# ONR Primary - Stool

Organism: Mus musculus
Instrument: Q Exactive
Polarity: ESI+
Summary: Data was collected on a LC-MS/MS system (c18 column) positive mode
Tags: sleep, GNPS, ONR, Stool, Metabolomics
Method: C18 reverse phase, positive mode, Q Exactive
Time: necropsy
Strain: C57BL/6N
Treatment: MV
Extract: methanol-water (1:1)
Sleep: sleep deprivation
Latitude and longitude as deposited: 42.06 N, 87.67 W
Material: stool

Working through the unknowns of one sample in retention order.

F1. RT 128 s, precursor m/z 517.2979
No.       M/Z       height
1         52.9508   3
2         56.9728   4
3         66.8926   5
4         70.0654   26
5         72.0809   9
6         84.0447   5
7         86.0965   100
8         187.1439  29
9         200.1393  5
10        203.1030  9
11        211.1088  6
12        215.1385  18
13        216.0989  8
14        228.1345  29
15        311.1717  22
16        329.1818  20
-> Fragments with one fitting formula: 86.0965 C5H12N+, 84.0447 C4H6NO+, 72.0809 C4H10N+, 70.0654 C4H8N+.

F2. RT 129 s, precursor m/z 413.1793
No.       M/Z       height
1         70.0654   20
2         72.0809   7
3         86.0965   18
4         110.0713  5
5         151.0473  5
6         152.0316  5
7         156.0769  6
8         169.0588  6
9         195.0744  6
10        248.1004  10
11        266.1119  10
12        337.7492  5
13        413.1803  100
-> Fragments with one fitting formula: 156.0769 C6H10N3O2+, 110.0713 C5H8N3+, 86.0965 C5H12N+, 72.0809 C4H10N+, 70.0654 C4H8N+.

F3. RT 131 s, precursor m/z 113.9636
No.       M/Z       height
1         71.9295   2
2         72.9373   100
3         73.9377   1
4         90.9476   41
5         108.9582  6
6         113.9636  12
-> Probably not a sample metabolite as such: iron adduct ion, FeC2H4NO+.

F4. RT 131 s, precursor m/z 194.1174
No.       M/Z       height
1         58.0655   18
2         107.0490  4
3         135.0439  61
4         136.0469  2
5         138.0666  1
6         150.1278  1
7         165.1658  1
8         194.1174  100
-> Tentatively (4-carboxyphenyl)methyl-trimethylazanium, C[N+](C)(C)Cc1ccc(C(=O)O)cc1 or a related isomer (C11H16NO2, [M]+).
Assigned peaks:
  58.0655: C3H8N+
  107.0490: C7H7O+ loss of C4H9NO
  135.0439: C8H7O2+ loss of C3H9N
  194.1174: C11H16NO2+ (precursor)
Structure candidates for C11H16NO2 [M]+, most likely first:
  (4-carboxyphenyl)methyl-trimethylazanium, C[N+](C)(C)Cc1ccc(C(=O)O)cc1 (35%)
  (3-carboxyphenyl)methyl-trimethylazanium, C[N+](C)(C)Cc1cccc(C(=O)O)c1 (6%)
  none of these (59%)

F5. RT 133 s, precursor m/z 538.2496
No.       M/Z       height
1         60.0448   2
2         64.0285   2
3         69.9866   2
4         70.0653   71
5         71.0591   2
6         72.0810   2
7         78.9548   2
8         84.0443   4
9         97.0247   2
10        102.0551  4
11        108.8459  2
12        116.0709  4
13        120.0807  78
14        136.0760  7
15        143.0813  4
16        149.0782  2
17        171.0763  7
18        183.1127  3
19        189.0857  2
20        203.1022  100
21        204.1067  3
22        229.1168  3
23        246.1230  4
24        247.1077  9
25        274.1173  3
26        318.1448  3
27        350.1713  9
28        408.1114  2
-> Ion C24H36N5O9+, likely [M+H]+ of C24H35N5O9; structure open.
Assigned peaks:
  70.0653: C4H8N+
  120.0807: C8H10N+
  136.0760: C8H10NO+
  171.0763: C7H11N2O3+
  203.1022: C8H15N2O4+
  246.1230: C13H16N3O2+
  247.1077: C13H15N2O3+
  350.1713: C17H24N3O5+
Structure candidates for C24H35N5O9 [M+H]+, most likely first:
  CC(O)C(NC(=O)C(N)CO)C(=O)NC(Cc1ccccc1)C(=O)N1CCCC1C(=O)NC(CO)C(=O)O (in silico) (11%)
  none of these (89%)

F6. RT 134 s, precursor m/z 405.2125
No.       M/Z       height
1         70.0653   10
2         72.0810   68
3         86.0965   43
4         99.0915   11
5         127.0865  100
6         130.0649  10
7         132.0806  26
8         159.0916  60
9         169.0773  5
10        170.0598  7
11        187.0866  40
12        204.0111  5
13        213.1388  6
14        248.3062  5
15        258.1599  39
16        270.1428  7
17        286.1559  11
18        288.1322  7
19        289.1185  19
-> Best ion formula, uncertain: C20H29N4O5+.
Assigned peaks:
  70.0653: C4H8N+
  72.0810: C4H10N+
  86.0965: C5H12N+
  99.0915: C5H11N2+
  127.0865: C6H11N2O+
  130.0649: C9H8N+
  132.0806: C9H10N+
  159.0916: C10H11N2+
  170.0598: C11H8NO+
  187.0866: C11H11N2O+
  213.1388: C14H17N2+
  258.1599: C15H20N3O+
  289.1185: C15H17N2O4+
Structure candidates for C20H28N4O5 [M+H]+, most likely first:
  CC(C)C(NC(=O)C(N)Cc1c[nH]c2ccccc12)C(=O)NC(C(=O)O)C(C)O (9%)
  CC(C)C(NC(=O)C(N)Cc1c[nH]c2ccccc12)C(=O)NC(CCO)C(=O)O (in silico) (3%)
  none of these (88%)

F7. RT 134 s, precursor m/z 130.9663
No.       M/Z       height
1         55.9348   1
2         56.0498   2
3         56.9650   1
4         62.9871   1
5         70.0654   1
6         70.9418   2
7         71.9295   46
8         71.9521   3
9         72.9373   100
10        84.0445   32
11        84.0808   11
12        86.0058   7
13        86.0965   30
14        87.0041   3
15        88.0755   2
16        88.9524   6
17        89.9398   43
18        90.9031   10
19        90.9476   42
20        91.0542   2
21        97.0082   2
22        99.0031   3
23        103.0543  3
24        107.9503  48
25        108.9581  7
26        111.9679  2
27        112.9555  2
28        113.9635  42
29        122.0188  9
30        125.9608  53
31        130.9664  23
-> Probably not a sample metabolite as such: iron adduct ion, FeC2H5NO2+.

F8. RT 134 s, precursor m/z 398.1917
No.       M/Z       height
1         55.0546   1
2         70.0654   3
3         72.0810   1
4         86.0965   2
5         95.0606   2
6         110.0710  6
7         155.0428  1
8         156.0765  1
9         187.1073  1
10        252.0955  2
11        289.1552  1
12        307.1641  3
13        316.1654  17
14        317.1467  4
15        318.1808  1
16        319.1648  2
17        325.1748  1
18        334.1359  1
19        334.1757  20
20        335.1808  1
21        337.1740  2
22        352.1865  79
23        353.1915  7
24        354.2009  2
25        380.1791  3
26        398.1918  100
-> Best ion formula, uncertain: C18H28N3O7+.
Assigned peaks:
  70.0654: C4H8N+
  110.0710: C5H8N3+
  316.1654: C17H22N3O3+ loss of CH6O4
  334.1757: C17H24N3O4+ loss of CH2O2 + H2O
  352.1865: C17H26N3O5+ loss of CH2O2
  398.1918: C18H28N3O7+ (precursor)
